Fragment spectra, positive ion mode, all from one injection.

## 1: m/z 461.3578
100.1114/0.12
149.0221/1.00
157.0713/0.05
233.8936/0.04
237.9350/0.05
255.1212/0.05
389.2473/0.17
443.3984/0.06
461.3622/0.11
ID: Likely formula C29H48O4 ([M+H]+, ion C29H49O4+). Retention time: 4613 s.
Peak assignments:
- m/z 461.3622 C29H49O4+ precursor
- m/z 149.0221 C8H5O3+
Structure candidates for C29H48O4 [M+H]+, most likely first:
- 1-O-decyl 2-O-undecyl benzene-1,2-dicarboxylate, CCCCCCCCCCCOC(=O)c1ccccc1C(=O)OCCCCCCCCCC: 0.20
- 2-henicosoxycarbonylbenzoic acid, CCCCCCCCCCCCCCCCCCCCCOC(=O)c1ccccc1C(=O)O: 0.07
- something else: 0.73

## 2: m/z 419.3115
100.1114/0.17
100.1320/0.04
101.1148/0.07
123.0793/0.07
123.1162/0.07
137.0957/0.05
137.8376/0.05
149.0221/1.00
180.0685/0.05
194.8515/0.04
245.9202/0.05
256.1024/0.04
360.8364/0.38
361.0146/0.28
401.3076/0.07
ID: Small ions: 137.0957 C9H13O+, 123.1162 C9H15+, 100.1114 C6H14N+. Retention time: 4613 s.

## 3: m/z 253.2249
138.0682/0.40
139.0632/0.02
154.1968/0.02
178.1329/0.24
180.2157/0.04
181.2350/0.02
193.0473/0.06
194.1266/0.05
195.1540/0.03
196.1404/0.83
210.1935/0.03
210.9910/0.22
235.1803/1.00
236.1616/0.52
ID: The ion is C15H29N2O+. A better scan would help confirm this. Much of the strong signal is not assigned to this ion. Retention time: 4618 s.

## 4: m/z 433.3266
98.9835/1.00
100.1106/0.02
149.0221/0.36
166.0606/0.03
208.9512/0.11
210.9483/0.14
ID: Ion formula probably C27H45O4+. Much of the strong signal is not assigned to this ion. Retention time: 4633 s.

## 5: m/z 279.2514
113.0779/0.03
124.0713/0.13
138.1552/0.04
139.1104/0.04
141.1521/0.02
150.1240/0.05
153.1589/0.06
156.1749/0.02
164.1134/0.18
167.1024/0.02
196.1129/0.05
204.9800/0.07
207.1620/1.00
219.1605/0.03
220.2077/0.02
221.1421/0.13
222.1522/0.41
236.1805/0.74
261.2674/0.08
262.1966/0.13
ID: Ion formula probably C16H31N4+. A better scan would help confirm this. Much of the strong signal is not assigned to this ion. Retention time: 4638 s.

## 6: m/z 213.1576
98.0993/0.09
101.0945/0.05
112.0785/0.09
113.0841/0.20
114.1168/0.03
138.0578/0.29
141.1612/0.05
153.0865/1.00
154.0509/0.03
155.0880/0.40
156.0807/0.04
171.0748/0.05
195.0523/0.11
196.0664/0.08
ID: The ion is C11H21N2O2+. A better scan would help confirm this. Much of the strong signal is not assigned to this ion. Retention time: 4639 s.

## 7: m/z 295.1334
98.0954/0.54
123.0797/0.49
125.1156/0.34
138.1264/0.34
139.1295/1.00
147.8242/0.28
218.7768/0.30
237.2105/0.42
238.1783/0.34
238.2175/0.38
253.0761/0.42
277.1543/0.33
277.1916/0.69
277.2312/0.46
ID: Likely siloxane background ion. A better scan would help confirm this. Retention time: 4642 s.

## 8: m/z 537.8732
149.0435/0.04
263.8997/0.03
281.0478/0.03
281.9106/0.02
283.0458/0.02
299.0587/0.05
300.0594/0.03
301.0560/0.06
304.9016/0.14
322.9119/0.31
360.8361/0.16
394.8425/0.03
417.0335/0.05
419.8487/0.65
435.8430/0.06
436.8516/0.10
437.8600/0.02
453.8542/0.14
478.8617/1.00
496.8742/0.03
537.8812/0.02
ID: Likely inorganic or metal-containing ion. Retention time: 4651 s.

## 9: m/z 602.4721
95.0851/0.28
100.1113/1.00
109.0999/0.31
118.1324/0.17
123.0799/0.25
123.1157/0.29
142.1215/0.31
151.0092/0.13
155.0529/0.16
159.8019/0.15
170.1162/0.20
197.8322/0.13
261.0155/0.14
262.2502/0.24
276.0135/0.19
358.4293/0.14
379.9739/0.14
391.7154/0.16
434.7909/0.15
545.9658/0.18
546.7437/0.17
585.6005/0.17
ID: Ion formula probably C37H64NO5+. Retention time: 4657 s.
Peak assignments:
- m/z 262.2502 C18H32N+
- m/z 170.1162 C9H16NO2+
- m/z 142.1215 C8H16NO+
- m/z 123.1157 C9H15+
- m/z 123.0799 C8H11O+
- m/z 109.0999 C8H13+
- m/z 100.1113 C6H14N+
- m/z 95.0851 C7H11+
Structure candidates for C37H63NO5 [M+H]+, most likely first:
- COC1CC23COCC(C)(C1OCC(C)(N)C(C)C)C2CCC1C3=CCC2(C)C(C(=O)O)C(C)(C(C)C(C)C)CCC12C: 0.13
- something else: 0.87

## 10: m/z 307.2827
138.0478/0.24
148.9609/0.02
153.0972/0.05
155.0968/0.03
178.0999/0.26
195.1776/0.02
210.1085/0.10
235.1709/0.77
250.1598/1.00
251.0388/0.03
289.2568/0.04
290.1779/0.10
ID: The ion is C18H35N4+. A better scan would help confirm this. Much of the strong signal is not assigned to this ion. Retention time: 4674 s.

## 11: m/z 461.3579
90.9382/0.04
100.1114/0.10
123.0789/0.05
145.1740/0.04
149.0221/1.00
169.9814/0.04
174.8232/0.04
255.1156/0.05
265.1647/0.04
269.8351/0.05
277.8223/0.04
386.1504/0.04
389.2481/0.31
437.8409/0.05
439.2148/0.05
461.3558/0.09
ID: Likely formula C29H48O4 ([M+H]+, ion C29H49O4+). Class: Benzene and substituted derivatives. Retention time: 4674 s.
Peak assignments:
- m/z 461.3558 C29H49O4+ precursor
- m/z 149.0221 C8H5O3+
- m/z 123.0789 C8H11O+
Structure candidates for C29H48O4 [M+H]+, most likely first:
- 1-O-decyl 2-O-undecyl benzene-1,2-dicarboxylate, CCCCCCCCCCCOC(=O)c1ccccc1C(=O)OCCCCCCCCCC: 0.20
- 2-henicosoxycarbonylbenzoic acid, CCCCCCCCCCCCCCCCCCCCCOC(=O)c1ccccc1C(=O)O: 0.07
- something else: 0.73

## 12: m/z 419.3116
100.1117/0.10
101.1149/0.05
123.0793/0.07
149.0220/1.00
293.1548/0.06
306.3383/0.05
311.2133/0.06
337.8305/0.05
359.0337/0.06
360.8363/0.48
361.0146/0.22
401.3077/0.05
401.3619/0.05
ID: Tentatively Diisononyl phthalate, CC(C)CCCCCCOC(=O)c1ccccc1C(=O)OCCCCCCC(C)C or a related isomer (C26H42O4, [M+H]+). Retention time: 4677 s.
Peak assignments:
- m/z 149.0220 C8H5O3+
- m/z 123.0793 C8H11O+
Structure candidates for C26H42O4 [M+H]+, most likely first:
- Diisononyl phthalate, CC(C)CCCCCCOC(=O)c1ccccc1C(=O)OCCCCCCC(C)C: 0.24
- something else: 0.76

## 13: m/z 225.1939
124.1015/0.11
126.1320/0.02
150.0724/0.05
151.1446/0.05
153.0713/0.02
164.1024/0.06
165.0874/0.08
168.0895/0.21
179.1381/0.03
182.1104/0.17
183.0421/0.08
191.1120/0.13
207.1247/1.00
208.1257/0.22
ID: The ion is C13H25N2O+. A better scan would help confirm this. Much of the strong signal is not assigned to this ion. Retention time: 4694 s.

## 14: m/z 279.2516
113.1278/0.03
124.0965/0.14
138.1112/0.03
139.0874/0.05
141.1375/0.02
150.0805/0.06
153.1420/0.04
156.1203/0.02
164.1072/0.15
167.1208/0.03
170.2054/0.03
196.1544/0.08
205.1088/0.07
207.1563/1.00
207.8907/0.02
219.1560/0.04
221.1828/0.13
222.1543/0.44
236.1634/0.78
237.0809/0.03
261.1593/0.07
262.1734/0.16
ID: Ion formula probably C16H31N4+. A better scan would help confirm this. Much of the strong signal is not assigned to this ion. Retention time: 4707 s.

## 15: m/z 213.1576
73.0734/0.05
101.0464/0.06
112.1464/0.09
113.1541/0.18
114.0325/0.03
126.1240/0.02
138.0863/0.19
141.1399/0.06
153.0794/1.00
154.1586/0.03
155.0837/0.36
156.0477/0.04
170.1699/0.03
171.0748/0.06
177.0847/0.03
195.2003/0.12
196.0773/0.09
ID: The ion is C11H21N2O2+. A better scan would help confirm this. Retention time: 4709 s.

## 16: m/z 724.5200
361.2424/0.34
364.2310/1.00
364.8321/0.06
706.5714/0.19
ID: The ion is C41H75NO7P+. A better scan would help confirm this. Retention time: 4714 s.

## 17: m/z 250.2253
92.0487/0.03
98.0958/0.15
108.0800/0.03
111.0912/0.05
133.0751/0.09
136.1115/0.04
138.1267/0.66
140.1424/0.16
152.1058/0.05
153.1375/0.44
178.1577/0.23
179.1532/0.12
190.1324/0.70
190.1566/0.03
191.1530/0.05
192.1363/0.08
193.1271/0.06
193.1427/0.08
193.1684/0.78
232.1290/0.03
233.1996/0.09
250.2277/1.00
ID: Losses from the precursor: NH3 to 233.1996. Small ions: 153.1375 C9H17N2+, 140.1424 C9H18N+, 138.1267 C9H16N+, 136.1115 C9H14N+, 98.0958 C6H12N+. Retention time: 4721 s.

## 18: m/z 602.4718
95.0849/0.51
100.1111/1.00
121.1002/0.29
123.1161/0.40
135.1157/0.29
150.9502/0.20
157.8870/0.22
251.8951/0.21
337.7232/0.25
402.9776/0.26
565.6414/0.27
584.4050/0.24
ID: Ion formula probably C37H64NO5+. Retention time: 4723 s.
Peak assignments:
- m/z 135.1157 C10H15+
- m/z 123.1161 C9H15+
- m/z 121.1002 C9H13+
- m/z 100.1111 C6H14N+
- m/z 95.0849 C7H11+
Structure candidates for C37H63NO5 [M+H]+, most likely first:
- COC1CC23COCC(C)(C1OCC(C)(N)C(C)C)C2CCC1C3=CCC2(C)C(C(=O)O)C(C)(C(C)C(C)C)CCC12C: 0.13
- something else: 0.87

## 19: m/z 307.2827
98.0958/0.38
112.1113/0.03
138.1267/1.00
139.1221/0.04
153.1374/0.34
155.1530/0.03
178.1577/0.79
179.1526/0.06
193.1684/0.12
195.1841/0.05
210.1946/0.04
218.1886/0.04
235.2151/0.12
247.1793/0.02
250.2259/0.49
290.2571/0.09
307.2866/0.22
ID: Tentatively CCC1CC(=NN=C2CC(C)(C)NC(C)(C)C2)CC(C)(C)N1 or a related isomer (C18H34N4, [M+H]+). Retention time: 4737 s.
Peak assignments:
- m/z 307.2866 C18H35N4+ precursor
- m/z 290.2571 C18H32N3+ (loss of NH3)
- m/z 250.2259 C15H28N3+ (loss of C3H7N)
- m/z 235.2151 C15H27N2+ (loss of C3H8N2)
- m/z 218.1886 C15H24N+ (loss of C3H11N3)
- m/z 210.1946 C12H24N3+ (loss of C6H11N)
- m/z 195.1841 C12H23N2+
- m/z 193.1684 C12H21N2+
- m/z 179.1526 C11H19N2+
- m/z 178.1577 C12H20N+
- m/z 153.1374 C9H17N2+
- m/z 139.1221 C8H15N2+
- m/z 138.1267 C9H16N+
- m/z 98.0958 C6H12N+
Structure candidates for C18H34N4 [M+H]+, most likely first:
- CC1(C)CC(=NN=C2CC(C)(C)NC(C)(C)C2)CC(C)(C)N1: 0.22
- CCC1CC(=NN=C2CC(C)(C)NC(C)(C)C2)CC(C)(C)N1: 0.09
- something else: 0.69

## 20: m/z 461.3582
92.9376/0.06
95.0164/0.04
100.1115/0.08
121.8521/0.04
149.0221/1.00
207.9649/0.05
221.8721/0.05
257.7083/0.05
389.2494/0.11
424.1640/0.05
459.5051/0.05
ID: Ion formula probably C29H49O4+. A better scan would help confirm this. Retention time: 4741 s.
Peak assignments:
- m/z 149.0221 C8H5O3+
Structure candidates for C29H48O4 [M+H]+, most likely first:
- 1-O-decyl 2-O-undecyl benzene-1,2-dicarboxylate, CCCCCCCCCCCOC(=O)c1ccccc1C(=O)OCCCCCCCCCC: 0.14
- 1-O-decyl 2-O-(9-methyldecyl) benzene-1,2-dicarboxylate, CCCCCCCCCCOC(=O)c1ccccc1C(=O)OCCCCCCCCC(C)C: 0.05
- 2-O-(8-methylnonyl) 1-O-undecyl benzene-1,2-dicarboxylate, CCCCCCCCCCCOC(=O)c1ccccc1C(=O)OCCCCCCCC(C)C: 0.03
- something else: 0.78

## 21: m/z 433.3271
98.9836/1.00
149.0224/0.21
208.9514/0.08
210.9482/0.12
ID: Ion formula probably C27H45O4+. A better scan would help confirm this. Much of the strong signal is not assigned to this ion. Retention time: 4765 s.

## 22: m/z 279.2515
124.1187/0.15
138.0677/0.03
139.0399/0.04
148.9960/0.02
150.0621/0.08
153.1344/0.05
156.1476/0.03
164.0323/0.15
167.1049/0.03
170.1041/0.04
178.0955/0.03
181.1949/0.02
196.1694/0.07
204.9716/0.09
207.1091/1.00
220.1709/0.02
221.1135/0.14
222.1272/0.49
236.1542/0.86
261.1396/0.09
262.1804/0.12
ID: Ion formula probably C16H31N4+. A better scan would help confirm this. Much of the strong signal is not assigned to this ion. Retention time: 4771 s.

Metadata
Species: Mus musculus
Study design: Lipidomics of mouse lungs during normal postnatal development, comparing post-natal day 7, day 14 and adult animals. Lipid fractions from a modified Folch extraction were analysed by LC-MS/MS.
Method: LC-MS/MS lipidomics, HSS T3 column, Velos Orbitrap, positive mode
Strain: C57BL/6J
Material: lung
Study: Lipidomics reveals dramatic lipid compositional changes in the maturing postnatal lung
